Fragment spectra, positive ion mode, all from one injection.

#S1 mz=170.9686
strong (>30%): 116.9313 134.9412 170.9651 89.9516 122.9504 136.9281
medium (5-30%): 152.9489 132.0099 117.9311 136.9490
Likely inorganic or metal-containing ion. This scan alone may not settle the call. Confidence 0.70. RT 1.5 min.

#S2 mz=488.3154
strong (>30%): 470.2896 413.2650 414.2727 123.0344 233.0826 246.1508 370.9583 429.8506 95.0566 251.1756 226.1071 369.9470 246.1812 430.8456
Best ion formula, uncertain: C25H47NO6P+. This spectrum alone may not be enough to confirm it. RT 5.0 min.

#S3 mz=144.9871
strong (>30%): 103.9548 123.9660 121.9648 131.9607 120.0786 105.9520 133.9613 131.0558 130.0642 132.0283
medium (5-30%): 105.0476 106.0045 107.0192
Likely inorganic or metal-containing ion. Confidence 0.80. RT 10.7 min.

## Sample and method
The study covers: Acropora, Porites
Mass spectrometer: maXis
Preparation in this study: Tissue discs extracted in 70% methanol/30% water; Bruker maXis qTOF, water-acetonitrile gradient with 0.1% formic acid, 0.5 ml/min, positive mode data-dependent MS/MS.
Study design: Coral holobionts on remote reef islands were sampled along transects across the interface with competing algae or other corals. Samples A to E run from coral, through the interaction zone, into the competitor. The study tests how self versus non-self interactions change the coral metabolome.
Sample: setting: Vostok island; transect sample: B; method: maXis qTOF positive mode; material: coral or algae tissue disc; extract: 70% methanol
Title: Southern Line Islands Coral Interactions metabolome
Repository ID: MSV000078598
